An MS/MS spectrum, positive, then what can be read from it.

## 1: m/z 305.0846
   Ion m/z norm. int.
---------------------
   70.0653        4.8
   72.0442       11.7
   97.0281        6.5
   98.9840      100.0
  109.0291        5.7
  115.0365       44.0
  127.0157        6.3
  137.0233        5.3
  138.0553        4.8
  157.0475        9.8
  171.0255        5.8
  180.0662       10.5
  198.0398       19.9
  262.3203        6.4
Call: Small ions: 97.0281 C5H5O2+, 72.0442 C3H6NO+. Formula: undetermined. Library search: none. tR 54 s.

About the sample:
Organism: Piper
Mass spectrometer: Orbitrap ID-X
Preparation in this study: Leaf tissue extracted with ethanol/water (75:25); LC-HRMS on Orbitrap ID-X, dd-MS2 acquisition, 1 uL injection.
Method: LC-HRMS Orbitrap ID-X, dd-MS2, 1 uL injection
Extract: ethanol/water 75:25
Material: leaf
Project: Piper Plants LC-HRMS Screening
Tags: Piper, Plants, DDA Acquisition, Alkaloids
